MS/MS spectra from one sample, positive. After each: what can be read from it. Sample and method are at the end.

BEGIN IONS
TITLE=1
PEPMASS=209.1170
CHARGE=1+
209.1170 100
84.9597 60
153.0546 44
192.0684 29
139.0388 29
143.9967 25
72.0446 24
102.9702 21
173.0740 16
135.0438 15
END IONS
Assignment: Ion formula probably C12H17O3+. It comes off at 395 s.

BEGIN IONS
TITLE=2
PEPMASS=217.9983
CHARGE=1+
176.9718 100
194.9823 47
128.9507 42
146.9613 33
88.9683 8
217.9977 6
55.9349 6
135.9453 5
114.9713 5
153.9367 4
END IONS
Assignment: Reads as inorganic or metal-containing ion. It comes off at 398 s.

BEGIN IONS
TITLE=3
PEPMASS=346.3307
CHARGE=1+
346.3318 100 precursor
298.3096 35 C19H40NO+ (CH4O2 lost)
88.0758 8 C4H10NO+
74.0602 8 C3H8NO+
122.0811 7 C4H12NO3+
56.0498 6 C3H6N+
299.3135 6
57.0703 3 C4H9+
58.0655 3 C3H8N+
118.0864 2 C5H12NO2+
END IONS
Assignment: Tentatively N,N-bis(2-hydroxyethyl)hexadecan-1-amine oxide, CCCCCCCCCCCCCCCC[N+]([O-])(CCO)CCO or a related isomer (C20H43NO3, [M+H]+). It comes off at 388 s.
Candidates for C20H43NO3 [M+H]+, with the chance of each: N,N-bis(2-hydroxyethyl)hexadecan-1-amine oxide, CCCCCCCCCCCCCCCC[N+]([O-])(CCO)CCO (49%); not listed (51%)

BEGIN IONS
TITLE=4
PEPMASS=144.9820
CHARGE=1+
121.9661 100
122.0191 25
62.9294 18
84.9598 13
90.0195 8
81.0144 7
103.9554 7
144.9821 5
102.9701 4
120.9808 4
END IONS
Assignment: Reads as inorganic or metal-containing ion. It comes off at 384 s.

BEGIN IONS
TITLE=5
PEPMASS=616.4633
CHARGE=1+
59.0495 100 C3H7O+
117.0909 40 C6H13O2+
175.1328 20 C9H19O3+
57.0340 10 C3H5O+
233.1746 8 C12H25O4+
281.1058 6
184.0735 5
299.1175 3
115.0755 2
END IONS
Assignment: Likely PPG (10), CC(O)COC(C)COC(C)COC(C)COC(C)COC(C)COC(C)COC(C)COC(C)COC(C)CO (C30H62O11, [M+NH4]+). Likely class: Organooxygen compounds. It comes off at 394 s.
Candidates for C30H62O11 [M+NH4]+, with the chance of each: PPG (10), CC(O)COC(C)COC(C)COC(C)COC(C)COC(C)COC(C)COC(C)COC(C)COC(C)CO (81%); CC(O)COC(C)COC(C)COC(C)COC(C)COCC(C)OCC(C)OCC(C)OCC(C)OCC(C)O (6%); not listed (13%)

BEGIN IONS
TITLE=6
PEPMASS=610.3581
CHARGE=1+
416.3160 100 C26H42NO3+
76.0394 33 C2H6NO2+
323.2744 26 C24H35+
341.2841 23 C24H37O+
417.3191 14
135.1167 6 C10H15+
184.0733 5
147.1167 5 C11H15+
141.0188 5 C6H5O4+
203.1788 4 C15H23+
END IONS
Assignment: Tentatively CC(CCC(=O)NCC(=O)O)C1CCC2C3CCC4CC(OC5OC(C(=O)O)C(O)C(O)C5O)CCC4(C)C3CCC12C or a related isomer (C32H51NO10, [M+H]+). Likely class: Steroids and steroid derivatives. It comes off at 385 s.
Candidates for C32H51NO10 [M+H]+, with the chance of each: CC(CCC(=O)NCC(=O)O)C1CCC2C3CCC4CC(OC5OC(C(=O)O)C(O)C(O)C5O)CCC4(C)C3CCC12C (33%); CC(CCC(=O)NCC(=O)O)C1CCC2C3CCC4CC(OC(=O)C(O)C(O)C(O)C(O)C=O)CCC4(C)C3CCC12C (in silico) (4%); not listed (63%)

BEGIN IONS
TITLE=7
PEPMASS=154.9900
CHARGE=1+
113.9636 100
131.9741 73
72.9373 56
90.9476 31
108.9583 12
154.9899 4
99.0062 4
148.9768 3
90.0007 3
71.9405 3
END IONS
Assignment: Reads as inorganic or metal-containing ion. It comes off at 386 s.

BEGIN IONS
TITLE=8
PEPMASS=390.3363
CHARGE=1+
390.3370 100 precursor
149.0232 52
99.0439 35 C5H7O2+
119.0856 27 C9H11+
91.0542 26 C7H7+
67.0545 19 C5H7+
331.2617 18 C22H35O2+ (C3H9N lost)
81.0700 18 C6H9+
105.0700 17 C8H9+
79.0544 16 C6H7+
END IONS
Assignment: Ion formula probably C25H44NO2+. It comes off at 401 s.

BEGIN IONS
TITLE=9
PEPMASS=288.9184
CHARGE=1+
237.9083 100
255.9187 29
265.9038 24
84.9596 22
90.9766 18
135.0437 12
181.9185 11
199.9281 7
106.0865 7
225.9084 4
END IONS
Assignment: Reads as inorganic or metal-containing ion. It comes off at 393 s.

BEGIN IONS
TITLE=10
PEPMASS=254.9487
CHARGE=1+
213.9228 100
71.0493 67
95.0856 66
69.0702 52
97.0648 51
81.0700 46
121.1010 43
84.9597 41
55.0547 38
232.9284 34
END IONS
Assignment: Reads as inorganic or metal-containing ion. A better scan would help confirm this. It comes off at 385 s.

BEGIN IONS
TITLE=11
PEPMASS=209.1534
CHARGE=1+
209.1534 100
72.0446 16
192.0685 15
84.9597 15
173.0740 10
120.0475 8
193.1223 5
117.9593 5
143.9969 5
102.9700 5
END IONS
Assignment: Ion formula probably C13H21O2+. The call may need more than this one scan. It comes off at 392 s.

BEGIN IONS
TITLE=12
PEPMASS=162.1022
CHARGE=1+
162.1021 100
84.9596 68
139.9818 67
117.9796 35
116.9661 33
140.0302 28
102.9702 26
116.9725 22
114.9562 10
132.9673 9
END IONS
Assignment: Reads as inorganic or metal-containing ion. It comes off at 397 s.

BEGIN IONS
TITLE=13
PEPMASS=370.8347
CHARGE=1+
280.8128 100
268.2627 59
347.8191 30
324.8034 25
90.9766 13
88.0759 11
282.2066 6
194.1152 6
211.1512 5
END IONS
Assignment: Reads as inorganic or metal-containing ion. It comes off at 397 s.

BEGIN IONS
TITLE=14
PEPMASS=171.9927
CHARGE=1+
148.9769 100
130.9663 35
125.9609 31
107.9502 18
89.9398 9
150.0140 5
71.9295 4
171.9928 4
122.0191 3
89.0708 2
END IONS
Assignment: Reads as inorganic or metal-containing ion. It comes off at 392 s.

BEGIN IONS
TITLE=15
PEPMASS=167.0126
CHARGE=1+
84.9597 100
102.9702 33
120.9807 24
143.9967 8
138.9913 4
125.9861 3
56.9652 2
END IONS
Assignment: Reads as inorganic or metal-containing ion. It comes off at 385 s.

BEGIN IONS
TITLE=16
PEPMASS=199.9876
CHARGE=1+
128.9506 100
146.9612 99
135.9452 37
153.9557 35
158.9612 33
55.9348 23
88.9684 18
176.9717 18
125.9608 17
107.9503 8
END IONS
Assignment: Reads as inorganic or metal-containing ion. It comes off at 396 s.

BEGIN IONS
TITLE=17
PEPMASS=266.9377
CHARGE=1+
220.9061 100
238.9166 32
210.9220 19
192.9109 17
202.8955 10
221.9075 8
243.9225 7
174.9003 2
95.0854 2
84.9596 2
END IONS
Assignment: Reads as inorganic or metal-containing ion. It comes off at 388 s.

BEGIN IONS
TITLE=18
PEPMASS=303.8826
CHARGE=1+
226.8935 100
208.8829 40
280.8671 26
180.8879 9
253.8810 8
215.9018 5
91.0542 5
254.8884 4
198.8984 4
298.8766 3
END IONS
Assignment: Reads as inorganic or metal-containing ion. It comes off at 384 s.

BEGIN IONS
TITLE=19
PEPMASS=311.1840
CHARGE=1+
209.1171 100 C12H17O3+
237.1119 87 C13H17O4+ (C4H10O lost)
149.0232 45 C8H5O3+
57.0703 24 C4H9+
255.1227 15 C13H19O5+ (C4H8 lost)
293.1744 9 C17H25O4+ (H2O lost)
153.0548 8 C8H9O3+
210.1206 8
277.1430 7 C16H21O4+ (CH6O lost)
111.0437 6 C6H7O2+
END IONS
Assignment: Likely formula C17H26O5 ([M+H]+, ion C17H27O5+). It comes off at 397 s.

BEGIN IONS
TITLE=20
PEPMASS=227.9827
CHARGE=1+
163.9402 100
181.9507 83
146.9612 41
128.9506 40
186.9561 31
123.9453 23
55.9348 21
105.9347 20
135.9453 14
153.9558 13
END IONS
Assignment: Reads as inorganic or metal-containing ion. It comes off at 389 s.

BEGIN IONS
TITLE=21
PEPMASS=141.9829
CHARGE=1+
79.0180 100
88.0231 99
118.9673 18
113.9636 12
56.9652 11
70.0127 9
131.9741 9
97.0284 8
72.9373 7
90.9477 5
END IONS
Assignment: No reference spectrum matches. Formula: undetermined. Small ions: 79.0180 C5H3O+. It comes off at 390 s.

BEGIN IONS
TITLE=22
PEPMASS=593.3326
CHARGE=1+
180.1018 100 C10H14NO2+
303.1694 48 C17H23N2O3+
344.1717 12 C19H24N2O4+•
343.1650 10 C19H23N2O4+
124.0756 9 C7H10NO+
468.2494 7 C26H34N3O5+
181.1051 6
304.1736 4
345.1737 3
593.3269 2 precursor
END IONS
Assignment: Tentatively Urobilinogen, CCC1=C(C)C(Cc2[nH]c(Cc3[nH]c(CC4NC(=O)C(C)=C4CC)c(C)c3CCC(=O)O)c(CCC(=O)O)c2C)NC1=O (C33H44N4O6, [M+H]+). Likely class: Tetrapyrroles and derivatives. It comes off at 388 s.
Candidates for C33H44N4O6 [M+H]+, with the chance of each: Urobilinogen, CCC1=C(C)C(Cc2[nH]c(Cc3[nH]c(CC4NC(=O)C(C)=C4CC)c(C)c3CCC(=O)O)c(CCC(=O)O)c2C)NC1=O (70%); CCC1=C(C)C(Cc2[nH]c(Cc3[nH]c(CC4NC(=O)C(CC)=C4C)c(C)c3CCC(=O)O)c(CCC(=O)O)c2C)NC1=O (6%); not listed (24%)

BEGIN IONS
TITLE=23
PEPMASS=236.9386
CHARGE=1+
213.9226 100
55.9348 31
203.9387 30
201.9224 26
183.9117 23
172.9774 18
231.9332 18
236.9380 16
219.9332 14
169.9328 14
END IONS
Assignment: Reads as inorganic or metal-containing ion. It comes off at 401 s.

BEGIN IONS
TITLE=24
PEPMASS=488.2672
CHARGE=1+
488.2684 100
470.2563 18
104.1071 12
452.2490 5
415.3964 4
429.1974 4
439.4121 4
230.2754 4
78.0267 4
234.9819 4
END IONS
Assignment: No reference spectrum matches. Formula: undetermined. Losses from the precursor: H2O to 470.2563. Small ions: 104.1071 C5H14NO+. It comes off at 392 s.

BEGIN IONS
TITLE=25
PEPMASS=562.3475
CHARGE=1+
104.1069 100 C5H14NO+
503.2755 44 C23H45NaO8P+ (C3H9N lost)
86.0965 25 C5H12N+
379.2791 12
562.3442 12 precursor
146.9818 10 C2H5NaO4P+
184.0732 9
293.7825 6
94.9223 5
53.9806 4
END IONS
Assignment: Tentatively the lipid LPC 18:0;O (C26H54NO8P, [M+Na]+). It comes off at 391 s.

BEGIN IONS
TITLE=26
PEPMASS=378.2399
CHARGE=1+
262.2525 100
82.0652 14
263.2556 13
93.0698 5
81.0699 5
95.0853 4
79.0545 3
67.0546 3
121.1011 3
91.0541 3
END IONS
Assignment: Composition C18H37NO5P+; not identified further. It comes off at 387 s.

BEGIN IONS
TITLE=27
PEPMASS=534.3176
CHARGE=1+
104.1069 100 C5H14NO+
184.0729 80 C5H15NO4P+
86.0965 12 C5H12N+
534.3224 12 precursor
516.3047 8
424.5105 7
349.0599 7
102.0055 6
END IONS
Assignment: Likely the lipid PC 18:2 (C26H48NO8P, [M+H]+). It comes off at 396 s.

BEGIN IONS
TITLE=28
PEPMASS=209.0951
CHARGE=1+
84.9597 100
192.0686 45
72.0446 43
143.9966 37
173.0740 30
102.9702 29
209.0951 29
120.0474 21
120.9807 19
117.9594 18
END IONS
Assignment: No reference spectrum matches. Formula: undetermined. Losses from the precursor: NH3 to 192.0686, 2 H2O to 173.0740. Small ions: 72.0446 C3H6NO+. It comes off at 396 s.

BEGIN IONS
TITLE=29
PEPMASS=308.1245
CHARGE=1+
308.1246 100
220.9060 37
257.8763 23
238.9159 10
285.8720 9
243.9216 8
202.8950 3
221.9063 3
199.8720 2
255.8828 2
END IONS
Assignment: Composition C17H19NNaO3+; not identified further. Another ion of the same compound would help confirm this. It comes off at 399 s.

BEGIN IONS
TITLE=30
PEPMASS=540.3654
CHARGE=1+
184.0733 100 C5H15NO4P+
104.1069 88 C5H14NO+
540.3662 21 precursor
86.0964 18 C5H12N+
124.9998 6 C2H6O4P+
522.3563 6 C26H53NO7P+ (H2O lost)
60.0812 4 C3H10N+
185.0767 3
105.1103 2
END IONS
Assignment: Likely formula C26H54NO8P ([M+H]+, ion C26H55NO8P+). Likely class: Glycerophospholipids. It comes off at 389 s.

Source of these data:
Organism: Homo sapiens
Mass spectrometer: Q Exactive
Preparation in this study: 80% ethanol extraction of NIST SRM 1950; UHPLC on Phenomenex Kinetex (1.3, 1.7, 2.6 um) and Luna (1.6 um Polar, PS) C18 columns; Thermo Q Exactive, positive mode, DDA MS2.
Method: Luna 1.6 um C18 PS
Extract: 80% ethanol
Material: serum (NIST SRM 1950)
Dose: dilution factor 1
Study: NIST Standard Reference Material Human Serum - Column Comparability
